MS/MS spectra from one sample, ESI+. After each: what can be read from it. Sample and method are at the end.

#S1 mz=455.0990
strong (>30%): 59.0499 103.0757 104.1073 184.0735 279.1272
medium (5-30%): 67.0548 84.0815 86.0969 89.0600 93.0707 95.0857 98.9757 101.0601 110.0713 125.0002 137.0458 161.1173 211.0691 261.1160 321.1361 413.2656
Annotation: Fragments with one fitting formula: 104.1073 C5H14NO+, 95.0857 C7H11+, 93.0707 C7H9+, 89.0600 C4H9O2+, 86.0969 C5H12N+, 84.0815 C5H10N+, 67.0548 C5H7+, 59.0499 C3H7O+. No confident formula. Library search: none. Elutes at 4.6 min.

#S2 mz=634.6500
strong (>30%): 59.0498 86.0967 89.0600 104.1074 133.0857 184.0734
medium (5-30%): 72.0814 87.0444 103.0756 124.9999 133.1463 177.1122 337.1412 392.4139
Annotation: Fragments with one fitting formula: 133.1463 C5H17N4+, 104.1074 C5H14NO+, 89.0600 C4H9O2+, 87.0444 C4H7O2+, 86.0967 C5H12N+, 72.0814 C4H10N+, 59.0498 C3H7O+. No confident formula. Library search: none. Elutes at 4.6 min.

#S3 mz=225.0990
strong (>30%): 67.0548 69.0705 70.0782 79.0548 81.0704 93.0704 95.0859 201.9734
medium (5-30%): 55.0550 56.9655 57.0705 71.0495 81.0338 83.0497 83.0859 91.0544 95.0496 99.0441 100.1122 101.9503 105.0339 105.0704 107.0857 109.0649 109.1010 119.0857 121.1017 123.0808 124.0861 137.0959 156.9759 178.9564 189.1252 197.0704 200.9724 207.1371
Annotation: Fragments with one fitting formula: 121.1017 C9H13+, 119.0857 C9H11+, 107.0857 C8H11+, 105.0704 C8H9+, 100.1122 C6H14N+, 95.0859 C7H11+, 93.0704 C7H9+, 91.0544 C7H7+, 83.0859 C6H11+, 81.0704 C6H9+, 79.0548 C6H7+, 69.0705 C5H9+, 67.0548 C5H7+, 57.0705 C4H9+, 55.0550 C4H7+. No confident formula. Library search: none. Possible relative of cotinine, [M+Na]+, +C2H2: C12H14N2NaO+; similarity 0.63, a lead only. Elutes at 4.6 min.

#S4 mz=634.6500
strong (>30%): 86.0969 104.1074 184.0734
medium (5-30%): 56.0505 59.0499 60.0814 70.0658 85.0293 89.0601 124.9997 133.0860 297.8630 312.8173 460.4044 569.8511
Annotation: Fragments with one fitting formula: 104.1074 C5H14NO+, 89.0601 C4H9O2+, 86.0969 C5H12N+, 85.0293 C4H5O2+, 70.0658 C4H8N+, 60.0814 C3H10N+, 59.0499 C3H7O+, 56.0505 C3H6N+. No confident formula. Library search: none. Elutes at 4.6 min.

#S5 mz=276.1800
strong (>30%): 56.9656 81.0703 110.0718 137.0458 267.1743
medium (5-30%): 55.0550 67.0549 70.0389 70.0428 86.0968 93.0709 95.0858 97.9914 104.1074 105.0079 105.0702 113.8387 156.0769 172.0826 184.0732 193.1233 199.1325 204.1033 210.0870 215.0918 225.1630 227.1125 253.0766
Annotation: Fragments with one fitting formula: 105.0702 C8H9+, 104.1074 C5H14NO+, 95.0858 C7H11+, 93.0709 C7H9+, 86.0968 C5H12N+, 81.0703 C6H9+, 70.0389 C2H4N3+, 67.0549 C5H7+, 55.0550 C4H7+. No confident formula. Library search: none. Elutes at 4.6 min.

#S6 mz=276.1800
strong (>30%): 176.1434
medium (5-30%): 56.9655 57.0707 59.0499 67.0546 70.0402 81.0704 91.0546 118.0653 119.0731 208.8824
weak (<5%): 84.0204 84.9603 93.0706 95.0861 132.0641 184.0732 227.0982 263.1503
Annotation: Tentative composition C13H26NO5+. A better scan would help confirm this. Elutes at 4.6 min.
Annotated peaks: m/z 176.1434 C12H18N+ | m/z 118.0653 C8H8N+ | m/z 95.0861 C7H11+ | m/z 93.0706 C7H9+ | m/z 91.0546 C7H7+ | m/z 81.0704 C6H9+ | m/z 67.0546 C5H7+ | m/z 59.0499 C3H7O+ | m/z 57.0707 C4H9+

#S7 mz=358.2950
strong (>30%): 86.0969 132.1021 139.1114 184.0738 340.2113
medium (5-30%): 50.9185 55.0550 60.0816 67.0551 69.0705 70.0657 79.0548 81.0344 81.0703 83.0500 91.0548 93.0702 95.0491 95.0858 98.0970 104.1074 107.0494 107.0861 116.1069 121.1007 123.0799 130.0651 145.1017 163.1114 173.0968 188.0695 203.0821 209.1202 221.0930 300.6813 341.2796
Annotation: Fragments with one fitting formula: 145.1017 C11H13+, 107.0861 C8H11+, 104.1074 C5H14NO+, 98.0970 C6H12N+, 95.0858 C7H11+, 93.0702 C7H9+, 91.0548 C7H7+, 86.0969 C5H12N+, 81.0703 C6H9+, 79.0548 C6H7+, 70.0657 C4H8N+, 69.0705 C5H9+, 67.0551 C5H7+, 60.0816 C3H10N+, 55.0550 C4H7+. No confident formula. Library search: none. Elutes at 4.6 min.

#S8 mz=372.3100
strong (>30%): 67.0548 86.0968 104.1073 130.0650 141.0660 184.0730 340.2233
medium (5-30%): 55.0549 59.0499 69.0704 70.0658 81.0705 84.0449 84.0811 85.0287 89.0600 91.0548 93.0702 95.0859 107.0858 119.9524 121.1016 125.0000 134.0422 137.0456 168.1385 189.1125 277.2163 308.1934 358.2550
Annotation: Fragments with one fitting formula: 121.1016 C9H13+, 107.0858 C8H11+, 104.1073 C5H14NO+, 95.0859 C7H11+, 93.0702 C7H9+, 91.0548 C7H7+, 89.0600 C4H9O2+, 86.0968 C5H12N+, 85.0287 C4H5O2+, 84.0811 C5H10N+, 84.0449 C4H6NO+, 81.0705 C6H9+, 70.0658 C4H8N+, 69.0704 C5H9+, 67.0548 C5H7+, 59.0499 C3H7O+, 55.0549 C4H7+. No confident formula. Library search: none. Elutes at 4.6 min.

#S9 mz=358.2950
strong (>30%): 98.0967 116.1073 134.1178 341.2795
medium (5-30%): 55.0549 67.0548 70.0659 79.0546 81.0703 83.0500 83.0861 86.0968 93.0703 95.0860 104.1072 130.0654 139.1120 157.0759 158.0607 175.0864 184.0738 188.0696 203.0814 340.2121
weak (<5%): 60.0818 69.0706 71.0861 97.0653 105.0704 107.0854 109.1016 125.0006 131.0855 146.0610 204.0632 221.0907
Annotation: Tentative composition C20H40NO4+. A better scan would help confirm this. Elutes at 4.6 min.
Annotated peaks: m/z 139.1120 C9H15O+ | m/z 134.1178 C6H16NO2+ | m/z 130.0654 C9H8N+ | m/z 116.1073 C6H14NO+ | m/z 105.0704 C8H9+ | m/z 104.1072 C5H14NO+ | m/z 98.0967 C6H12N+ | m/z 95.0860 C7H11+ | m/z 93.0703 C7H9+ | m/z 86.0968 C5H12N+ | m/z 83.0861 C6H11+ | m/z 83.0500 C5H7O+ | m/z 81.0703 C6H9+ | m/z 79.0546 C6H7+ | m/z 71.0861 C5H11+ | m/z 70.0659 C4H8N+ | m/z 69.0706 C5H9+ | m/z 67.0548 C5H7+ | m/z 55.0549 C4H7+

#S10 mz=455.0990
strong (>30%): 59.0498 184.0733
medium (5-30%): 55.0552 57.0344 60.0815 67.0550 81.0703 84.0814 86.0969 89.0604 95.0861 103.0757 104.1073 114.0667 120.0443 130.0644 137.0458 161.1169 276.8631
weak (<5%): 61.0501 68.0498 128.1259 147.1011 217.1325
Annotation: Fragments with one fitting formula: 104.1073 C5H14NO+, 95.0861 C7H11+, 89.0604 C4H9O2+, 86.0969 C5H12N+, 84.0814 C5H10N+, 81.0703 C6H9+, 67.0550 C5H7+, 60.0815 C3H10N+, 59.0498 C3H7O+, 57.0344 C3H5O+, 55.0552 C4H7+. No confident formula. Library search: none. Elutes at 4.5 min.

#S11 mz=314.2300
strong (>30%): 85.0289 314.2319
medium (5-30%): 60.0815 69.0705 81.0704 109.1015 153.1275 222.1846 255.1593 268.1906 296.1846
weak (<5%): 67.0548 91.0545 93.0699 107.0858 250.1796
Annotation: Tentative composition C17H32NO4+. Elutes at 4.5 min.
Annotated peaks: m/z 314.2319 C17H32NO4+ (precursor) | m/z 268.1906 C15H26NO3+ | m/z 255.1593 C14H23O4+ | m/z 222.1846 C14H24NO+ | m/z 153.1275 C10H17O+ | m/z 109.1015 C8H13+ | m/z 93.0699 C7H9+ | m/z 85.0289 C4H5O2+ | m/z 81.0704 C6H9+ | m/z 69.0705 C5H9+ | m/z 60.0815 C3H10N+

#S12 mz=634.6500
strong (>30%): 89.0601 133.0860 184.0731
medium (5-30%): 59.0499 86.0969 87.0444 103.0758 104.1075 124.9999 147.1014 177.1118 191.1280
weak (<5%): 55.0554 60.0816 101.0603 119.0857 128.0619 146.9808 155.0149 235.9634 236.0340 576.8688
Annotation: Fragments with one fitting formula: 104.1075 C5H14NO+, 89.0601 C4H9O2+, 87.0444 C4H7O2+, 86.0969 C5H12N+, 59.0499 C3H7O+. No confident formula. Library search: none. Elutes at 4.5 min.

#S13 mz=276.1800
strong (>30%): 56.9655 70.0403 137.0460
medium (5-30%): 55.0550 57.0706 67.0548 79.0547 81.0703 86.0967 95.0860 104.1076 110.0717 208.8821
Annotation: Tentative composition C13H26NO5+. This spectrum alone may not be enough to confirm it. Elutes at 4.6 min.
Annotated peaks: m/z 137.0460 C4H9O5+ | m/z 104.1076 C5H14NO+ | m/z 95.0860 C7H11+ | m/z 86.0967 C5H12N+ | m/z 81.0703 C6H9+ | m/z 79.0547 C6H7+ | m/z 67.0548 C5H7+ | m/z 57.0706 C4H9+ | m/z 55.0550 C4H7+

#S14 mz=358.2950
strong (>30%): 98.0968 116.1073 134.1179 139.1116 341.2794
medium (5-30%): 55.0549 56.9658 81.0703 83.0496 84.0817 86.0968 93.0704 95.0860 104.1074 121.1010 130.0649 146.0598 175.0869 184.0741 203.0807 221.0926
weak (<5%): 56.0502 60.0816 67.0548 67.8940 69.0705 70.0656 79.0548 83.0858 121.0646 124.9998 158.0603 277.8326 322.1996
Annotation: Tentative composition C20H40NO4+. A better scan would help confirm this. Elutes at 4.6 min.
Annotated peaks: m/z 139.1116 C9H15O+ | m/z 134.1179 C6H16NO2+ | m/z 130.0649 C9H8N+ | m/z 121.1010 C9H13+ | m/z 121.0646 C8H9O+ | m/z 116.1073 C6H14NO+ | m/z 104.1074 C5H14NO+ | m/z 98.0968 C6H12N+ | m/z 95.0860 C7H11+ | m/z 93.0704 C7H9+ | m/z 86.0968 C5H12N+ | m/z 84.0817 C5H10N+ | m/z 83.0496 C5H7O+ | m/z 81.0703 C6H9+ | m/z 79.0548 C6H7+ | m/z 70.0656 C4H8N+ | m/z 69.0705 C5H9+ | m/z 67.0548 C5H7+ | m/z 55.0549 C4H7+

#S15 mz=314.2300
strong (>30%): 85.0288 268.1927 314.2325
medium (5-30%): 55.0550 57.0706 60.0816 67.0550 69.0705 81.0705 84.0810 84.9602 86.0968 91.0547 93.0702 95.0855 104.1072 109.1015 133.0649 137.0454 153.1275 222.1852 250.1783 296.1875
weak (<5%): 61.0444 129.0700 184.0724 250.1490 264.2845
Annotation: Tentative composition C17H32NO4+. Elutes at 4.6 min.
Annotated peaks: m/z 314.2325 C17H32NO4+ (precursor) | m/z 268.1927 C15H26NO3+ | m/z 222.1852 C14H24NO+ | m/z 153.1275 C10H17O+ | m/z 133.0649 C9H9O+ | m/z 129.0700 C10H9+ | m/z 109.1015 C8H13+ | m/z 104.1072 C5H14NO+ | m/z 95.0855 C7H11+ | m/z 93.0702 C7H9+ | m/z 91.0547 C7H7+ | m/z 86.0968 C5H12N+ | m/z 85.0288 C4H5O2+ | m/z 84.0810 C5H10N+ | m/z 81.0705 C6H9+ | m/z 69.0705 C5H9+ | m/z 67.0550 C5H7+ | m/z 60.0816 C3H10N+ | m/z 57.0706 C4H9+ | m/z 55.0550 C4H7+

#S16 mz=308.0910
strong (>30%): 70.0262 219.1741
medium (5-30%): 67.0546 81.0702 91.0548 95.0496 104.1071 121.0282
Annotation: Fragments with one fitting formula: 104.1071 C5H14NO+, 91.0548 C7H7+, 81.0702 C6H9+, 67.0546 C5H7+. No confident formula. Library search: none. Elutes at 4.6 min.

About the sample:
Sample origin: Papio
Acquired on: Q Exactive
Preparation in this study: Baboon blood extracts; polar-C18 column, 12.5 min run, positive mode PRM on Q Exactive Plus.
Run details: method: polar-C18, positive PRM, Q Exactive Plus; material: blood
Study: Massive UTEP BB Pos PRM 04192019
